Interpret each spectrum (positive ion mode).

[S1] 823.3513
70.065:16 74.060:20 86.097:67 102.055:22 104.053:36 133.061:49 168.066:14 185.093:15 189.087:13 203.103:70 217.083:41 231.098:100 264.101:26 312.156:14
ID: Ion C32H55N8O15S+, likely [M+H]+ of C32H54N8O15S; structure open. (p = 0.90). Retention time: 2.2 min.

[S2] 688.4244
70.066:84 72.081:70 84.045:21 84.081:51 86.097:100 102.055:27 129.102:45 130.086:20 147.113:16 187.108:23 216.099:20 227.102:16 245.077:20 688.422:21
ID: Fragments: 86.097 C5H12N+, 72.081 C4H10N+, 70.066 C4H8N+. Ion formula probably C31H58N7O10+. (p = 0.67). Retention time: 2.2 min.

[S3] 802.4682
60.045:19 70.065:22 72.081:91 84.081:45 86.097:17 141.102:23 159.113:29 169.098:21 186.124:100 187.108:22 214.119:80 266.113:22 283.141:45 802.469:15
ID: Low-mass fragments fit 159.113 C7H15N2O2+, 141.102 C7H13N2O+, 84.081 C5H10N+, 72.081 C4H10N+, 70.065 C4H8N+. Retention time: 2.3 min.

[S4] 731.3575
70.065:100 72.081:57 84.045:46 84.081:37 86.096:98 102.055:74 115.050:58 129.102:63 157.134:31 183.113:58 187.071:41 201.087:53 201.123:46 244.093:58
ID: Ion C30H51N8O13+, likely [M+H]+ of C30H50N8O13; structure open. Likely class: Polypeptides. (p = 0.84). Retention time: 2.3 min.

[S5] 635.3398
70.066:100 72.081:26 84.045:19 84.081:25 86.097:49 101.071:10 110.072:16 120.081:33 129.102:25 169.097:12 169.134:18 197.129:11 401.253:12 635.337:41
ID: Ion formula probably C28H48N6NaO9+. This ion alone may not settle the call. (p = 0.67). Retention time: 2.3 min.

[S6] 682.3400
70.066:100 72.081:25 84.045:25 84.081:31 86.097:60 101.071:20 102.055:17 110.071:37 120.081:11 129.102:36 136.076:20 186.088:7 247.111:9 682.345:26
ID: Ion formula probably C30H48N7O11+. This ion alone may not settle the call. (p = 0.68). Retention time: 2.3 min.

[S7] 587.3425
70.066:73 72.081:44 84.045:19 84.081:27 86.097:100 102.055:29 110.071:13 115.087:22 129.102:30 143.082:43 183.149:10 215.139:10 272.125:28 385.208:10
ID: Ion C26H47N6O9+, likely [M+H]+ of C26H46N6O9; structure open. This scan alone may not settle the call. (p = 0.75). Retention time: 2.6 min.

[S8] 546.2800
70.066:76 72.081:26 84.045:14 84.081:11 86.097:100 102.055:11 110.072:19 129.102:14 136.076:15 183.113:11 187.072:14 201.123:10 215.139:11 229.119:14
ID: Low-mass fragments fit 136.076 C8H10NO+, 110.072 C5H8N3+, 86.097 C5H12N+, 72.081 C4H10N+, 70.066 C4H8N+. Candidate ion formulas, none certain: C28H40N3O8+ (score 0.19, explains 100%). Retention time: 2.6 min.

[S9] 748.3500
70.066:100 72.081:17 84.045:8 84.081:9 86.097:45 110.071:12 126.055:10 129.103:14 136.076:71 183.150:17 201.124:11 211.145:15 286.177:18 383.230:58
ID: Ion formula probably C34H50N7O12+. (p = 0.66). Retention time: 2.7 min.
Structure candidates for C34H49N7O12 [M+H]+, most likely first: CC(C)CC(NC(=O)C1CCCN1C(=O)C1CCCN1C(=O)C(CC(=O)O)NC(=O)C(CO)NC(=O)C(N)Cc1ccc(O)cc1)C(=O)NCC(=O)O (in silico), p=12% | other, p=88%

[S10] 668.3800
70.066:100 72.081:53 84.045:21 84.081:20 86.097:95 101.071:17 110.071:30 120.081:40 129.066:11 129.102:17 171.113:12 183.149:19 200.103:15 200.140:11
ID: Low-mass fragments fit 120.081 C8H10N+, 110.071 C5H8N3+, 86.097 C5H12N+, 72.081 C4H10N+, 70.066 C4H8N+. Retention time: 2.8 min.

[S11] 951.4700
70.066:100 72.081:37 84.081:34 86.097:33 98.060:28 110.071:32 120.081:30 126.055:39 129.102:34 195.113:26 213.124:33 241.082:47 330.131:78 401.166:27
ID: Low-mass fragments fit 126.055 C6H8NO2+, 86.097 C5H12N+, 84.081 C5H10N+, 72.081 C4H10N+, 70.066 C4H8N+. Retention time: 2.8 min.

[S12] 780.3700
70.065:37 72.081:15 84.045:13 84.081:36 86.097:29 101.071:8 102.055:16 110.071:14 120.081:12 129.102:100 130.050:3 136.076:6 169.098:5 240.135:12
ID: Low-mass fragments fit 102.055 C4H8NO2+, 86.097 C5H12N+, 84.081 C5H10N+, 72.081 C4H10N+, 70.065 C4H8N+. Retention time: 2.9 min.

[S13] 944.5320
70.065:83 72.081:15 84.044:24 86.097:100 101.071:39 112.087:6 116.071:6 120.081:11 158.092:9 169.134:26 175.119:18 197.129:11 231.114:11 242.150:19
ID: Fragments: 242.150 C11H20N3O3+, 169.134 C9H17N2O+, 101.071 C4H9N2O+, 86.097 C5H12N+, 84.044 C4H6NO+, 70.065 C4H8N+. Ion formula probably C43H70N13O11+. (p = 0.69). Retention time: 3.0 min.

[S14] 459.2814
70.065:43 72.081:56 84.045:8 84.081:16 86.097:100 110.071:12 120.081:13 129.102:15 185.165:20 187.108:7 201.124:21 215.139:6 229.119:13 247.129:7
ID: Ion formula probably C21H39N4O7+. (p = 0.70). Retention time: 3.0 min.

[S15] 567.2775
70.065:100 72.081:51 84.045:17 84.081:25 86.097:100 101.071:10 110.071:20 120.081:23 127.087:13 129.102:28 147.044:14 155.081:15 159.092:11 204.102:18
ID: Low-mass fragments fit 120.081 C8H10N+, 86.097 C5H12N+, 84.081 C5H10N+, 72.081 C4H10N+, 70.065 C4H8N+. Retention time: 3.1 min.

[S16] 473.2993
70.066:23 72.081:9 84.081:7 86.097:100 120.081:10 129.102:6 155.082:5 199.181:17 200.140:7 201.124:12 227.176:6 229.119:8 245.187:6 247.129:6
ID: Ion formula probably C22H41N4O7+. This scan alone may not settle the call. (p = 0.72). Retention time: 3.2 min.

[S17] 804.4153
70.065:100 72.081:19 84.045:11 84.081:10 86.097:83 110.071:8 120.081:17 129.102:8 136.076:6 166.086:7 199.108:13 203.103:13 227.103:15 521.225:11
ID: Assigned ions: 86.097 C5H12N+, 70.065 C4H8N+. Ion formula probably C38H58N7O12+. (p = 0.74). Retention time: 3.6 min.

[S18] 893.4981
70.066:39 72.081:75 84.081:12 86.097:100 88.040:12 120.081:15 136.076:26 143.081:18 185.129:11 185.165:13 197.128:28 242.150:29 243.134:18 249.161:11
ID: Low-mass fragments fit 143.081 C6H11N2O2+, 136.076 C8H10NO+, 86.097 C5H12N+, 72.081 C4H10N+, 70.066 C4H8N+. Retention time: 3.7 min.

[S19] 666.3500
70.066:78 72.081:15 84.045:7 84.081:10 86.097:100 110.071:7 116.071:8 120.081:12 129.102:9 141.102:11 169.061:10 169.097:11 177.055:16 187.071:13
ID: Low-mass fragments fit 141.102 C7H13N2O+, 120.081 C8H10N+, 86.097 C5H12N+, 72.081 C4H10N+, 70.066 C4H8N+. Retention time: 3.7 min.

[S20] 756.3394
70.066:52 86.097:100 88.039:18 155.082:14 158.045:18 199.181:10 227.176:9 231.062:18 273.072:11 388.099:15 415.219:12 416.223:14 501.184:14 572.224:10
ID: Low-mass fragments fit 155.082 C7H11N2O2+, 88.039 C3H6NO2+, 86.097 C5H12N+, 70.066 C4H8N+. Candidate ion formulas, none certain: C31H54N3O18+ (score 0.18, explains 96%). Retention time: 3.7 min.

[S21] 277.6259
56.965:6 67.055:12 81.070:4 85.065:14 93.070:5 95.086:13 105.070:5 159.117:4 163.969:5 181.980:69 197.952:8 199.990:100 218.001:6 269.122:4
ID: Low-mass fragments fit 67.055 C5H7+. Retention time: 3.8 min.

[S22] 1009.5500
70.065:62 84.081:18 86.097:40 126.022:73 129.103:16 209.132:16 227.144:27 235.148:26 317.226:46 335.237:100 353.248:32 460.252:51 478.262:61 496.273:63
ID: Ion formula probably C52H85N2O13S2+. This ion alone may not settle the call. (p = 0.70). Retention time: 3.8 min.

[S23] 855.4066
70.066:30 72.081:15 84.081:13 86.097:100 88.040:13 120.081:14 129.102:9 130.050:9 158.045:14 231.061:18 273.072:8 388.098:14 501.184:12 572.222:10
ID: Low-mass fragments fit 120.081 C8H10N+, 88.040 C3H6NO2+, 86.097 C5H12N+, 72.081 C4H10N+, 70.066 C4H8N+. Retention time: 3.9 min.

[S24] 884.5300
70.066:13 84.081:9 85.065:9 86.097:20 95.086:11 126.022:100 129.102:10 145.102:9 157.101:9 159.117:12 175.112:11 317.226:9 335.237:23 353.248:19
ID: Ion formula probably C42H82N3O12S2+. This ion alone may not settle the call. (p = 0.61). Retention time: 3.9 min.

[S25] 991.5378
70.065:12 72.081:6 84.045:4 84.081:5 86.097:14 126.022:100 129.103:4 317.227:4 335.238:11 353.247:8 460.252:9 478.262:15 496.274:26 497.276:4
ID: Ion formula probably C52H83N2O12S2+. (p = 0.71). Retention time: 3.9 min.

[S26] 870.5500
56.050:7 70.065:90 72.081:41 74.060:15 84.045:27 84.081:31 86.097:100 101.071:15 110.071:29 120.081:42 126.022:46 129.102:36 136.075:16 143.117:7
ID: Low-mass fragments fit 120.081 C8H10N+, 86.097 C5H12N+, 84.081 C5H10N+, 72.081 C4H10N+, 70.065 C4H8N+. Retention time: 3.9 min.

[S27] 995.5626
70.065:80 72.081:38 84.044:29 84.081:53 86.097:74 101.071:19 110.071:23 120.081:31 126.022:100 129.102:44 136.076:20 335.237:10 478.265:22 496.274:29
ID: Low-mass fragments fit 120.081 C8H10N+, 86.097 C5H12N+, 84.081 C5H10N+, 72.081 C4H10N+, 70.065 C4H8N+. Retention time: 3.9 min.

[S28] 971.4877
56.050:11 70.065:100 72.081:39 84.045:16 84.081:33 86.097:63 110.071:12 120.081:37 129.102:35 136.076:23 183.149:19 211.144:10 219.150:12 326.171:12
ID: Ion C50H67N8O12+, likely [M+H]+ of C50H66N8O12; structure open. This scan alone may not settle the call. (p = 0.77). Retention time: 4.0 min.

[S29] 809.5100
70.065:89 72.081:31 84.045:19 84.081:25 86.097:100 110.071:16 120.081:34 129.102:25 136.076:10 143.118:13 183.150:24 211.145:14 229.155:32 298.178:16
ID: [M+H]+ of C39H68N8O10; a weak lead is CCC(C)C(NC(=O)C(N)CO)C(=O)NC(C(=O)N1CCCC1C(=O)NCC(=O)NC(CC(C)C)C(=O)N1CCCC1C(=O)NC(CC(C)C)C(=O)O)C(C)CC or something close to it. (p = 0.51). Retention time: 4.0 min.

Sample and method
Source: Mus musculus
MS platform: Q Exactive
Material: jejunum
Method: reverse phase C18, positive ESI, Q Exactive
Extract: methanol-water (1:1)
Data set: ABX 3D Mouse Plates 1-16
Repository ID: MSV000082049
